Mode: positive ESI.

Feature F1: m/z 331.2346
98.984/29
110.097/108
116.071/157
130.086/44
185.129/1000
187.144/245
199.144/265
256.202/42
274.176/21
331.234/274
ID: Fragments with one fitting formula: 116.071 C5H10NO2+, 110.097 C7H12N+. Candidate ion formulas, none certain: C15H31N4O4+ (95% of fragment height). Elutes at 3.7 min.

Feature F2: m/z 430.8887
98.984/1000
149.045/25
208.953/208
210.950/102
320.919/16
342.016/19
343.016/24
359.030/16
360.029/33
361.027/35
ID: Reads as inorganic or metal-containing ion. Confidence 0.80. Elutes at 3.8 min.

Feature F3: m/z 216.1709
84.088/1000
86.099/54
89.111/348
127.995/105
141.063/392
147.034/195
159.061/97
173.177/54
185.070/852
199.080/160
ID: Ion formula C10H22N3O2+; adduct and structure open. This scan alone may not settle the call. Some main peaks are unassigned, so the spectrum may be mixed. Elutes at 3.8 min.

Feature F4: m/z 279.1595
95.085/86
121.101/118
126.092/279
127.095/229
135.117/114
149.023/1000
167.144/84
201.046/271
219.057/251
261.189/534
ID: Likely formula C16H22O4 ([M+H]+, ion C16H23O4+). Elutes at 3.8 min.

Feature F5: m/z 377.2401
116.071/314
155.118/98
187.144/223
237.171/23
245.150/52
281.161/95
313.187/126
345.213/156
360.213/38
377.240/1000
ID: [M+H]+ of C16H32N4O6; best candidate, uncertain: COC(=O)NCCCNCCCCN(CCCNC(=O)OC)C(=O)OC. Confidence 0.70. Elutes at 3.9 min.
Fragment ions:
- m/z 116.071 C5H10NO2+
- m/z 155.118 C8H15N2O+
- m/z 187.144 C9H19N2O2+
- m/z 237.171 C11H25O5+
- m/z 245.150 C11H21N2O4+
- m/z 281.161 C13H21N4O3+ (C3H12O3 lost)
- m/z 313.187 C14H25N4O4+ (C2H8O2 lost)
- m/z 345.213 C15H29N4O5+ (CH4O lost)
- m/z 360.213 C16H30N3O6+ (NH3 lost)
- m/z 377.240 precursor
Ranked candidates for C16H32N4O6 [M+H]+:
- COC(=O)NCCCNCCCCN(CCCNC(=O)OC)C(=O)OC, p=70%
- none of these, p=30%

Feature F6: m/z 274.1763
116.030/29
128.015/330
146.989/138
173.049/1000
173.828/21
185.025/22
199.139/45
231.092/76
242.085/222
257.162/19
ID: Ion formula probably C12H24N3O4+. This scan alone may not settle the call. Some main peaks are unassigned, so the spectrum may be mixed. Elutes at 4.1 min.

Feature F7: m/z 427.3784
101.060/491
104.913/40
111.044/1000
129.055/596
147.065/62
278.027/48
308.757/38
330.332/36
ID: Likely formula C26H50O4 ([M+H]+, ion C26H51O4+). Confidence 0.99. Elutes at 4.2 min.
Fragment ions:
- m/z 101.060 C5H9O2+
- m/z 111.044 C6H7O2+
- m/z 129.055 C6H9O3+
- m/z 147.065 C6H11O4+
Ranked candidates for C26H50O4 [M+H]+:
- bis(8-methylnonyl) hexanedioate, CC(C)CCCCCCCOC(=O)CCCCC(=O)OCCCCCCCC(C)C, p=21%
- didecyl hexanedioate, CCCCCCCCCCOC(=O)CCCCC(=O)OCCCCCCCCCC, p=8%
- bis(5-methyl-2-propan-2-ylhexyl) hexanedioate, CC(C)CCC(COC(=O)CCCCC(=O)OCC(CCC(C)C)C(C)C)C(C)C, p=3%
- none of these, p=68%

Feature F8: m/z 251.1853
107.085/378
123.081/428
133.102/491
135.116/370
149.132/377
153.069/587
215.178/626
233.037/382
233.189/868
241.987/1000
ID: No confident match or formula. Elutes at 4.5 min.

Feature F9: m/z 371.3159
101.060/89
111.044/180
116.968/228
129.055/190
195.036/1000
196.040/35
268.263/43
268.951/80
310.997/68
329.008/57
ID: Ion formula C22H43O4+; adduct and structure open. Some main peaks are unassigned, so the spectrum may be mixed. Elutes at 4.6 min.

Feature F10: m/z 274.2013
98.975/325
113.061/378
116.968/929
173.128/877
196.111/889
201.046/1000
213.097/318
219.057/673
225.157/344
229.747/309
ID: Ion formula probably C14H28NO4+. This scan alone may not settle the call. Elutes at 5.2 min.

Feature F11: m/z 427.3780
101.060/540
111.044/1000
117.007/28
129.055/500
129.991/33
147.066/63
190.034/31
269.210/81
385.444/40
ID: Likely formula C26H50O4 ([M+H]+, ion C26H51O4+). Class: Fatty Acyls. Confidence 0.99. Elutes at 5.3 min.
Fragment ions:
- m/z 101.060 C5H9O2+
- m/z 111.044 C6H7O2+
- m/z 129.055 C6H9O3+
- m/z 147.066 C6H11O4+
- m/z 269.210 C16H29O3+
Ranked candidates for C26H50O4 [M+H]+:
- bis(8-methylnonyl) hexanedioate, CC(C)CCCCCCCOC(=O)CCCCC(=O)OCCCCCCCC(C)C, p=21%
- didecyl hexanedioate, CCCCCCCCCCOC(=O)CCCCC(=O)OCCCCCCCCCC, p=8%
- bis(5-methyl-2-propan-2-ylhexyl) hexanedioate, CC(C)CCC(COC(=O)CCCCC(=O)OCC(CCC(C)C)C(C)C)C(C)C, p=3%
- none of these, p=68%

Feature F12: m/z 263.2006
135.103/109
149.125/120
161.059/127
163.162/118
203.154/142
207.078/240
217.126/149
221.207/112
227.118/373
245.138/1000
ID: Ion formula C17H27O2+; adduct and structure open. This scan alone may not settle the call. Some main peaks are unassigned, so the spectrum may be mixed. Elutes at 5.6 min.

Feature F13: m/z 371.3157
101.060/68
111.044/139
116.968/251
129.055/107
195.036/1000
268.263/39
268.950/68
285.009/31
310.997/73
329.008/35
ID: Ion formula C22H43O4+; adduct and structure open. Some main peaks are unassigned, so the spectrum may be mixed. Elutes at 5.6 min.

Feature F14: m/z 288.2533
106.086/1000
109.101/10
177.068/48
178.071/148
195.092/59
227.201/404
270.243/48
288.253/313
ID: [M+H]+ of C16H33NO3; probably Lauryl diethanolamide, CCCCCCCCCCCC(=O)N(CCO)CCO or a near isomer. Class: Fatty Acyls. Confidence 0.82. Elutes at 6.1 min.
Fragment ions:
- m/z 106.086 C4H12NO2+
- m/z 227.201 C14H27O2+ (C2H7NO lost)
- m/z 270.243 C16H32NO2+ (H2O lost)
- m/z 288.253 precursor
Ranked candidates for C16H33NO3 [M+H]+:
- Lauryl diethanolamide, CCCCCCCCCCCC(=O)N(CCO)CCO, p=43%
- none of these, p=57%

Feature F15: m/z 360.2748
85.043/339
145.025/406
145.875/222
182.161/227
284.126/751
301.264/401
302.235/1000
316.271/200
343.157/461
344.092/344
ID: Ion formula probably C19H38NO5+. This scan alone may not settle the call. Some main peaks are unassigned, so the spectrum may be mixed. Elutes at 6.2 min.

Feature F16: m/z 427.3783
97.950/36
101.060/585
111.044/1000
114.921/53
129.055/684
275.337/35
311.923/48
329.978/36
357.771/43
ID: Likely formula C26H50O4 ([M+H]+, ion C26H51O4+). Class: Fatty Acyls. Confidence 0.99. Elutes at 6.4 min.
Fragment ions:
- m/z 101.060 C5H9O2+
- m/z 111.044 C6H7O2+
- m/z 129.055 C6H9O3+
Ranked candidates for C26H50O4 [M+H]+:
- bis(8-methylnonyl) hexanedioate, CC(C)CCCCCCCOC(=O)CCCCC(=O)OCCCCCCCC(C)C, p=21%
- didecyl hexanedioate, CCCCCCCCCCOC(=O)CCCCC(=O)OCCCCCCCCCC, p=8%
- bis(5-methyl-2-propan-2-ylhexyl) hexanedioate, CC(C)CCC(COC(=O)CCCCC(=O)OCC(CCC(C)C)C(C)C)C(C)C, p=3%
- none of these, p=68%

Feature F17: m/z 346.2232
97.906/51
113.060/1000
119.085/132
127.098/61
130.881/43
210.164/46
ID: Fragments with one fitting formula: 119.085 C9H11+. Candidate ion formulas, none certain: C17H32NO6+ (71% of fragment height). Elutes at 7.0 min.

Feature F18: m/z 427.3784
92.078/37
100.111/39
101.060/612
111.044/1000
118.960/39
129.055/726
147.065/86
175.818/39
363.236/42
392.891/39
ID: Likely formula C26H50O4 ([M+H]+, ion C26H51O4+). Class: Fatty Acyls. Confidence 0.99. Elutes at 7.4 min.
Fragment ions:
- m/z 101.060 C5H9O2+
- m/z 111.044 C6H7O2+
- m/z 129.055 C6H9O3+
- m/z 147.065 C6H11O4+
Ranked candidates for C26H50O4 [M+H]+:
- bis(8-methylnonyl) hexanedioate, CC(C)CCCCCCCOC(=O)CCCCC(=O)OCCCCCCCC(C)C, p=21%
- didecyl hexanedioate, CCCCCCCCCCOC(=O)CCCCC(=O)OCCCCCCCCCC, p=8%
- bis(5-methyl-2-propan-2-ylhexyl) hexanedioate, CC(C)CCC(COC(=O)CCCCC(=O)OCC(CCC(C)C)C(C)C)C(C)C, p=3%
- none of these, p=68%

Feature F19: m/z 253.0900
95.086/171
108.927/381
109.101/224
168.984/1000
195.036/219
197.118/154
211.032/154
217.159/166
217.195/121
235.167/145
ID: Fragments with one fitting formula: 109.101 C8H13+, 95.086 C7H11+. Elutes at 7.6 min.

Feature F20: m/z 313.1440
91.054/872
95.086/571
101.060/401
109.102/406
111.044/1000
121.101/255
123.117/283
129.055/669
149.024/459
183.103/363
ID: Ion formula probably C19H21O4+. Confidence 0.66. Elutes at 7.6 min.
Fragment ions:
- m/z 91.054 C7H7+
- m/z 95.086 C7H11+
- m/z 101.060 C5H9O2+
- m/z 109.102 C8H13+
- m/z 111.044 C6H7O2+
- m/z 121.101 C9H13+
- m/z 123.117 C9H15+
- m/z 129.055 C6H9O3+
- m/z 149.024 C8H5O3+
- m/z 183.103 C10H15O3+

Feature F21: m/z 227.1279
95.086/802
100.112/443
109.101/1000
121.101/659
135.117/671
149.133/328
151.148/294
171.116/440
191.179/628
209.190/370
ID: Likely formula C12H18O4 ([M+H]+, ion C12H19O4+). Confidence 0.77. Elutes at 7.7 min.
Fragment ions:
- m/z 95.086 C7H11+
- m/z 109.101 C8H13+
- m/z 121.101 C9H13+
- m/z 135.117 C10H15+ (C2H4O4 lost)
- m/z 149.133 C11H17+ (CH2O4 lost)

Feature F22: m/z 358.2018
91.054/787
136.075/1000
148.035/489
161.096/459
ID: Ion formula probably C21H28NO4+. Confidence 0.71. Elutes at 7.7 min.
Fragment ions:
- m/z 91.054 C7H7+
- m/z 136.075 C8H10NO+
- m/z 161.096 C11H13O+

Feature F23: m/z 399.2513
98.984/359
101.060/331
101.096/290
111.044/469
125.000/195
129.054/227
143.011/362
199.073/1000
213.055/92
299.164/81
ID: [M+H]+ of C18H39O7P; probably Tri(butoxyethyl)phosphate, CCCCOCCOP(=O)(OCCOCCCC)OCCOCCCC or a near isomer. Class: Organic phosphoric acids and derivatives. Confidence 0.84. Elutes at 7.8 min.
Fragment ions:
- m/z 98.984 H4O4P+
- m/z 101.060 C5H9O2+
- m/z 101.096 C6H13O+
- m/z 111.044 C6H7O2+
- m/z 125.000 C2H6O4P+
- m/z 129.054 C6H9O3+
- m/z 143.011 C2H8O5P+
- m/z 199.073 C6H16O5P+
- m/z 299.164 C12H28O6P+
Ranked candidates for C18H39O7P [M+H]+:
- Tri(butoxyethyl)phosphate, CCCCOCCOP(=O)(OCCOCCCC)OCCOCCCC, p=42%
- none of these, p=58%

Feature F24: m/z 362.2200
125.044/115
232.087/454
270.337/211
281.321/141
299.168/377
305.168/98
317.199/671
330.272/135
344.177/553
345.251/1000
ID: Losses from the precursor: CH3NO to 317.199. Elutes at 7.8 min.

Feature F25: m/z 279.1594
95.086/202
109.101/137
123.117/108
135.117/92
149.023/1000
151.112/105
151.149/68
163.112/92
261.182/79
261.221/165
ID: Likely formula C16H22O4 ([M+H]+, ion C16H23O4+). Confidence 0.96. Elutes at 8.0 min.
Fragment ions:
- m/z 95.086 C7H11+
- m/z 109.101 C8H13+
- m/z 123.117 C9H15+
- m/z 135.117 C10H15+
- m/z 149.023 C8H5O3+
- m/z 151.112 C10H15O+
- m/z 151.149 C11H19+
- m/z 163.112 C11H15O+
Ranked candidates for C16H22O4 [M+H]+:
- Dibutyl phthalate, CCCCOC(=O)c1ccccc1C(=O)OCCCC, p=20%
- Diisobutyl phthalate, CC(C)COC(=O)c1ccccc1C(=O)OCC(C)C, p=11%
- MEHP, CCCCC(CC)COC(=O)c1ccccc1C(=O)O, p=6%
- Octyl hydrogen phthalate, CCCCCCCCOC(=O)c1ccccc1C(=O)O, p=4%
- none of these, p=59%

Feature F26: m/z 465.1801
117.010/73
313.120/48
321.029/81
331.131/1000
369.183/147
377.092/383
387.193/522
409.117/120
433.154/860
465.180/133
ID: Losses from the precursor: CH4O to 433.154, C4H8 to 409.117. Candidate ion formulas, none certain: C20H35O8P2+ (100% of fragment height). The first would be C20H34O8P2 as [M+H]+. If C20H35O8P2+: main product ions: 433.154 C19H31O7P2+, 409.117 C16H27O8P2+, 377.092 C15H23O7P2+, 369.183 C19H30O5P+, 321.029 C11H15O7P2+, 313.120 C15H22O5P+. Elutes at 8.0 min.

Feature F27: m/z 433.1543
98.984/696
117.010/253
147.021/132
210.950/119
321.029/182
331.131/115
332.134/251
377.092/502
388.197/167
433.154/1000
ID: Ion formula probably C19H31O7P2+. Confidence 0.53. Elutes at 8.2 min.
Fragment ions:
- m/z 98.984 H4O4P+
- m/z 147.021 C5H8O3P+
- m/z 321.029 C11H15O7P2+
- m/z 377.092 C15H23O7P2+ (C4H8 lost)
- m/z 433.154 precursor
Ranked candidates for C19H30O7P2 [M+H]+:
- CC(C)(C)c1ccc(OP2(=O)OCC3(COP(=O)(O)C3)CO2)c(C(C)(C)C)c1 (in silico), p=13%
- none of these, p=87%

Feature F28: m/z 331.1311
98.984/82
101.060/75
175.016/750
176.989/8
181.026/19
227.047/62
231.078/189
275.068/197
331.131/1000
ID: Ion formula probably C15H24O6P+. Confidence 0.50. Elutes at 8.5 min.
Fragment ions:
- m/z 98.984 H4O4P+
- m/z 101.060 C5H9O2+
- m/z 175.016 C6H8O4P+
- m/z 227.047 C10H12O4P+
- m/z 231.078 C10H16O4P+
- m/z 275.068 C11H16O6P+ (C4H8 lost)
- m/z 331.131 precursor
Ranked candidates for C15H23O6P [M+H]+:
- CCCCOP(=O)(OCC1(CO)COC1)Oc1ccccc1 (in silico), p=15%
- none of these, p=85%

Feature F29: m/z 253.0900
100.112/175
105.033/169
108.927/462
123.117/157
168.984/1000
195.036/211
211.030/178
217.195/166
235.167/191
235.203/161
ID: Fragments with one fitting formula: 123.117 C9H15+. Elutes at 8.6 min.

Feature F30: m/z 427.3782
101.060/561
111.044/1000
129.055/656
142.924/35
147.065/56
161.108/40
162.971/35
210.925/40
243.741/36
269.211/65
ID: Likely formula C26H50O4 ([M+H]+, ion C26H51O4+). Class: Fatty Acyls. Confidence 0.99. Elutes at 8.7 min.
Fragment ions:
- m/z 101.060 C5H9O2+
- m/z 111.044 C6H7O2+
- m/z 129.055 C6H9O3+
- m/z 147.065 C6H11O4+
- m/z 269.211 C16H29O3+
Ranked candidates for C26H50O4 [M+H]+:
- bis(8-methylnonyl) hexanedioate, CC(C)CCCCCCCOC(=O)CCCCC(=O)OCCCCCCCC(C)C, p=21%
- didecyl hexanedioate, CCCCCCCCCCOC(=O)CCCCC(=O)OCCCCCCCCCC, p=8%
- bis(5-methyl-2-propan-2-ylhexyl) hexanedioate, CC(C)CCC(COC(=O)CCCCC(=O)OCC(CCC(C)C)C(C)C)C(C)C, p=3%
- none of these, p=68%

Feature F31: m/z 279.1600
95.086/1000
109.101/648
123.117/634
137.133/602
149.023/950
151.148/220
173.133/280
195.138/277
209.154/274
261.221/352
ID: Likely formula C16H22O4 ([M+H]+, ion C16H23O4+). Confidence 0.95. Elutes at 9.1 min.
Fragment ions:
- m/z 95.086 C7H11+
- m/z 109.101 C8H13+
- m/z 123.117 C9H15+
- m/z 137.133 C10H17+
- m/z 149.023 C8H5O3+
- m/z 151.148 C11H19+
- m/z 173.133 C13H17+
- m/z 195.138 C12H19O2+ (C4H4O2 lost)
- m/z 209.154 C13H21O2+ (C3H2O2 lost)
Ranked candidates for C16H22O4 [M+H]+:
- Dibutyl phthalate, CCCCOC(=O)c1ccccc1C(=O)OCCCC, p=30%
- Diisobutyl phthalate, CC(C)COC(=O)c1ccccc1C(=O)OCC(C)C, p=10%
- MEHP, CCCCC(CC)COC(=O)c1ccccc1C(=O)O, p=4%
- none of these, p=56%

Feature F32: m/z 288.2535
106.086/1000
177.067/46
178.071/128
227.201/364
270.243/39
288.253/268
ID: [M+H]+ of C16H33NO3; probably Lauryl diethanolamide, CCCCCCCCCCCC(=O)N(CCO)CCO or a near isomer. Class: Fatty Acyls. Confidence 0.83. Elutes at 9.3 min.
Fragment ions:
- m/z 106.086 C4H12NO2+
- m/z 227.201 C14H27O2+ (C2H7NO lost)
- m/z 288.253 precursor
Ranked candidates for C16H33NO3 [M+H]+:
- Lauryl diethanolamide, CCCCCCCCCCCC(=O)N(CCO)CCO, p=43%
- none of these, p=57%

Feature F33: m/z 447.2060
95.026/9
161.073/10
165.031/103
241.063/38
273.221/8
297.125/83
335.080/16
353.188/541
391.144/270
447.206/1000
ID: Losses from the precursor: C4H8 to 391.144. Candidate ion formulas, none certain: C21H37O6P2+ (100% of fragment height). Elutes at 9.9 min.

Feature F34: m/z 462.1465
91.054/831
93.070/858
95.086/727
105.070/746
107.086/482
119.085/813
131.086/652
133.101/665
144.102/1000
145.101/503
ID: Reads as siloxane background ion. This scan alone may not settle the call. Confidence 0.93. Elutes at 10.0 min.

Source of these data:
Organism or sample type: Mus musculus
Acquired on: LTQ Orbitrap Velos
Time: 4 days
Material: lung
Method: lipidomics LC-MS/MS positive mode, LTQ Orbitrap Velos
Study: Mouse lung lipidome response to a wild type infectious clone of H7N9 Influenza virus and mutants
Tags: omics, lipidomics, H7N9
